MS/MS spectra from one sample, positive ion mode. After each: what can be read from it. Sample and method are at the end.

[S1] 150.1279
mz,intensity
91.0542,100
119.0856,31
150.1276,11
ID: The ion is C10H16N+. Estimated probability 1.00. RT 6.2 min.
Peak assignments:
150.1276 precursor
119.0856 C9H11+ loss of CH5N
91.0542 C7H7+ loss of C3H9N

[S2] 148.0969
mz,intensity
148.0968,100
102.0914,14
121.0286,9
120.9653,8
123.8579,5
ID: The ion is C6H14NO3+. RT 6.2 min.

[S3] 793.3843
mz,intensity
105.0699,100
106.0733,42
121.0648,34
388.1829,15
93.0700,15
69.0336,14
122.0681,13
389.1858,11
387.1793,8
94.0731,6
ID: Small ions: 121.0648 C8H9O+, 105.0699 C8H9+, 93.0700 C7H9+, 69.0336 C4H5O+. RT 6.2 min.

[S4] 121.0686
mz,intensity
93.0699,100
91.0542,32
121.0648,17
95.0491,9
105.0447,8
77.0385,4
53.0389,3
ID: Unknown. RT 6.2 min.

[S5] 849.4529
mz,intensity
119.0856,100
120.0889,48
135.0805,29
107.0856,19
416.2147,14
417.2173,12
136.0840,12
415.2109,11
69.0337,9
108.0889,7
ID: Small ions: 135.0805 C9H11O+, 119.0856 C9H11+, 107.0856 C8H11+, 69.0337 C4H5O+. RT 6.7 min.

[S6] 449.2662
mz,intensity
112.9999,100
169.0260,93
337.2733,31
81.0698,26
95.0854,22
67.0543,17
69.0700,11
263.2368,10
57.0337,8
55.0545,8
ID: Tentatively CCCCCC=CCC=CCCCCCCCC(=O)OCC(O)COP(=O)(O)OC or a related isomer (C22H41O7P, [M+H]+). Estimated probability 0.53. RT 6.7 min.
Peak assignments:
337.2733 C21H37O3+
263.2368 C18H31O+
169.0260 C4H10O5P+
112.9999 CH6O4P+
95.0854 C7H11+
81.0698 C6H9+
69.0700 C5H9+
67.0543 C5H7+
57.0337 C3H5O+
55.0545 C4H7+
Chance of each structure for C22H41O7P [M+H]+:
0.53 CCCCCC=CCC=CCCCCCCCC(=O)OCC(O)COP(=O)(O)OC
0.04 CCCCCC=CCC=CCCCCCCCC(=O)OC(CO)COP(=O)(O)OC (in silico)
0.43 none of these

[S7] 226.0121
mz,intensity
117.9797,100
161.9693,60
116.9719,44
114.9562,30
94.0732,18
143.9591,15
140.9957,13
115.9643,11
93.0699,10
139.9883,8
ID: Reads as inorganic or metal-containing ion. Estimated probability 0.80. RT 6.8 min.

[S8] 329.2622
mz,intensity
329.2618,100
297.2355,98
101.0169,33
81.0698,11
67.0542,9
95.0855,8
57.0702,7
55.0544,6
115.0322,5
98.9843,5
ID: Mass differences fit CH4O to 297.2355. Small ions: 95.0855 C7H11+, 81.0698 C6H9+, 67.0542 C5H7+, 57.0702 C4H9+, 55.0544 C4H7+. Candidate ion formulas, none certain: C18H37N2OS+, score 0.29. RT 7.1 min.

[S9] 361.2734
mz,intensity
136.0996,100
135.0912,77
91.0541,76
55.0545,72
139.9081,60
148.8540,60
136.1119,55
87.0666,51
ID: The ion is C23H37O3+. A better scan would help confirm this. RT 7.2 min.

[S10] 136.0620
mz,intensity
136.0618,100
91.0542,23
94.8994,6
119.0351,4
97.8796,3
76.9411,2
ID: The ion is C5H6N5+. RT 7.3 min.

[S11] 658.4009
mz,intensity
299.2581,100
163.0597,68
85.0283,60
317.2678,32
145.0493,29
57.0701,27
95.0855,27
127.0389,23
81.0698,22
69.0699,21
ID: Best ion formula, uncertain: C30H60NO14+. RT 7.3 min.
Peak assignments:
317.2678 C18H37O4+
299.2581 C18H35O3+
163.0597 C6H11O5+
145.0493 C6H9O4+
127.0389 C6H7O3+
95.0855 C7H11+
85.0283 C4H5O2+
81.0698 C6H9+
69.0699 C5H9+
57.0701 C4H9+

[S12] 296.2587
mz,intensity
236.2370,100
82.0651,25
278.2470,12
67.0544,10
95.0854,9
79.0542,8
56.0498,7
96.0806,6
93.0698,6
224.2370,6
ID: Likely the lipid Cer 18:1;O2 (C18H35NO3, [M+H-H2O]+). Estimated probability 0.83. RT 7.3 min.
Peak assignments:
278.2470 C18H32NO+ loss of H2O
236.2370 C16H30N+ loss of C2H4O2
224.2370 C15H30N+ loss of C3H4O2
96.0806 C6H10N+
95.0854 C7H11+
93.0698 C7H9+
82.0651 C5H8N+
79.0542 C6H7+
67.0544 C5H7+
56.0498 C3H6N+

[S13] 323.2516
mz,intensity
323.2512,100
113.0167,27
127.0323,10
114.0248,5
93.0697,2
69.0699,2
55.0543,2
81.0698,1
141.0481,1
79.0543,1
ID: Candidate ion formulas, none certain: C19H35N2S+, score 0.86. If C19H35N2S+: fragment formulas: 141.0481 C6H9N2S+, 127.0323 C5H7N2S+, 113.0167 C4H5N2S+, 93.0697 C7H9+, 81.0698 C6H9+, 79.0543 C6H7+, 69.0699 C5H9+, 55.0543 C4H7+. RT 7.4 min.

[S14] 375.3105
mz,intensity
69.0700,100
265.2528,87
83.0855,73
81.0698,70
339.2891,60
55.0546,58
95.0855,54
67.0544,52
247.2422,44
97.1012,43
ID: Likely the lipid MG 18:0;O (C21H42O5, [M+H]+). Estimated probability 0.85. RT 7.5 min.
Peak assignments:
339.2891 C21H39O3+ loss of 2 H2O
265.2528 C18H33O+
247.2422 C18H31+
97.1012 C7H13+
95.0855 C7H11+
83.0855 C6H11+
81.0698 C6H9+
69.0700 C5H9+
67.0544 C5H7+
55.0546 C4H7+

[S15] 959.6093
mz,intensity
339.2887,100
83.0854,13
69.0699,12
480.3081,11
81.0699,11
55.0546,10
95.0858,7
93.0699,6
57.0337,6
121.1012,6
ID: Likely the lipid LPE 18:1 (C23H46NO7P, [2M+H]+). This ion alone may not settle the call. Estimated probability 0.74. RT 7.6 min.
Peak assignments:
480.3081 C23H47NO7P+
339.2887 C21H39O3+
121.1012 C9H13+
95.0858 C7H11+
93.0699 C7H9+
83.0854 C6H11+
81.0699 C6H9+
69.0699 C5H9+
57.0337 C3H5O+
55.0546 C4H7+

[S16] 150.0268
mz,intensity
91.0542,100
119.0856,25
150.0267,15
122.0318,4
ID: No annotation. RT 7.7 min.

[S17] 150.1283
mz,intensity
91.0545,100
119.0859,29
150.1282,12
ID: The ion is C10H16N+. Estimated probability 1.00. RT 8.0 min.
Peak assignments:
150.1282 precursor
119.0859 C9H11+ loss of CH5N
91.0545 C7H7+ loss of C3H9N

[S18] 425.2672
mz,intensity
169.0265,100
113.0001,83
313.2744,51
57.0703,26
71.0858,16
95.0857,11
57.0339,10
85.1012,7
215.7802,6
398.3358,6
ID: Tentatively CCCCCCCCCCCCCCCC(=O)OCC(O)COP(=O)(O)OC or a related isomer (C20H41O7P, [M+H]+). Estimated probability 0.67. RT 8.1 min.
Peak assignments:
313.2744 C19H37O3+
169.0265 C4H10O5P+
113.0001 CH6O4P+
95.0857 C7H11+
85.1012 C6H13+
71.0858 C5H11+
57.0703 C4H9+
57.0339 C3H5O+
Chance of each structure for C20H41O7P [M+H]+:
0.67 CCCCCCCCCCCCCCCC(=O)OCC(O)COP(=O)(O)OC
0.03 CCCCCCCCCCCCCCCC(=O)OC(CO)COP(=O)(O)OC (in silico)
0.30 none of these

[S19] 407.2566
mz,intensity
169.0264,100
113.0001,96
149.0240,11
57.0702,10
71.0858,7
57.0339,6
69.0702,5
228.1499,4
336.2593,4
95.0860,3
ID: Ion C20H40O6P+, likely [M+H]+ of C20H39O6P; structure open. Estimated probability 0.81. RT 8.3 min.
Peak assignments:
169.0264 C4H10O5P+
149.0240 C8H5O3+
113.0001 CH6O4P+
71.0858 C5H11+
69.0702 C5H9+
57.0702 C4H9+
57.0339 C3H5O+
Chance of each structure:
0.16 CCCCCCCCCCCCCCCC(=O)OCC1COP(=O)(OC)O1 as [M+H]+ (in silico)
0.09 CCCCCCCCCCCCCCCC(=O)OCC(O)COP(=O)(O)OC as [M+H-H2O]+
0.75 none of these

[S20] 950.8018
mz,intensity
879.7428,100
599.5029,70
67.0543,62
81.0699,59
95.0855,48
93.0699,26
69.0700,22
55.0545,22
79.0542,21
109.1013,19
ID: Best ion formula, uncertain: C57H108NO9+. RT 8.4 min.
Peak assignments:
879.7428 C57H99O6+ loss of H9NO3
109.1013 C8H13+
95.0855 C7H11+
93.0699 C7H9+
81.0699 C6H9+
79.0542 C6H7+
69.0700 C5H9+
67.0543 C5H7+
55.0545 C4H7+

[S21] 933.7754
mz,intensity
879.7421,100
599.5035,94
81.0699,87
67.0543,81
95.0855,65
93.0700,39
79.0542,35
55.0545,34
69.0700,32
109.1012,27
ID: Best ion formula, uncertain: C57H105O9+. RT 8.4 min.
Peak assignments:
879.7421 C57H99O6+ loss of 3 H2O
599.5035 C39H67O4+
109.1012 C8H13+
95.0855 C7H11+
93.0700 C7H9+
81.0699 C6H9+
79.0542 C6H7+
69.0700 C5H9+
67.0543 C5H7+
55.0545 C4H7+

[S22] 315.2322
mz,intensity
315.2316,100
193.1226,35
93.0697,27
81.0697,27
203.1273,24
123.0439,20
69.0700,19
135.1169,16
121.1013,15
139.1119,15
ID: [M+H]+ of C21H30O2; probably delta9-Tetrahydrocannabinol, CCCCCc1cc(O)c2c(c1)OC(C)(C)C1CCC(C)=CC21 or a near isomer. Estimated probability 0.83. RT 8.4 min.
Peak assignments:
315.2316 precursor
193.1226 C12H17O2+
139.1119 C9H15O+
135.1169 C10H15+
123.0439 C7H7O2+
121.1013 C9H13+
93.0697 C7H9+
81.0697 C6H9+
69.0700 C5H9+
Chance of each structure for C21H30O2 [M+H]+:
0.37 delta9-Tetrahydrocannabinol, CCCCCc1cc(O)c2c(c1)OC(C)(C)C1CCC(C)=CC21
0.22 Cannabidiol, C=C(C)C1CCC(C)=CC1c1c(O)cc(CCCCC)cc1O
0.05 Cannabicyclol, CCCCCc1cc(O)c2c(c1)OC1(C)CCC3C1C2C3(C)C
0.05 CC=CC1CCC(C)=CC1c1c(O)cc(CCCCC)cc1O
0.03 CCCCCc1cc(O)c2c(c1)OC(C)(C)C1CCC=C(C)C21
0.28 none of these

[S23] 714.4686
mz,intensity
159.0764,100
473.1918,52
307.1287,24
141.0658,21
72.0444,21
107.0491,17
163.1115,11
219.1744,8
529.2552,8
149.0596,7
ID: [M+NH4]+ of C40H60N2O8, probably Antioxidant 697, CC(C)(C)c1cc(CCC(=O)OCCNC(=O)C(=O)NCCOC(=O)CCc2cc(C(C)(C)C)c(O)c(C(C)(C)C)c2)cc(C(C)(C)C)c1O. Estimated probability 0.81. RT 8.6 min.
Peak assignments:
529.2552 C28H37N2O8+
473.1918 C24H29N2O8+
307.1287 C15H19N2O5+
219.1744 C15H23O+ (piece *Cc1cc(C(C)(C)C)c(O)c(C(C)(C)C)c1)
163.1115 C11H15O+
159.0764 C6H11N2O3+
149.0596 C9H9O2+
141.0658 C6H9N2O2+
107.0491 C7H7O+ hydroxybenzyl
72.0444 C3H6NO+
Chance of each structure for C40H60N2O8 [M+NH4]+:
0.81 Antioxidant 697, CC(C)(C)c1cc(CCC(=O)OCCNC(=O)C(=O)NCCOC(=O)CCc2cc(C(C)(C)C)c(O)c(C(C)(C)C)c2)cc(C(C)(C)C)c1O
0.19 none of these

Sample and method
Organism or sample type: Homo sapiens
Mass spectrometer: Q Exactive
Sample: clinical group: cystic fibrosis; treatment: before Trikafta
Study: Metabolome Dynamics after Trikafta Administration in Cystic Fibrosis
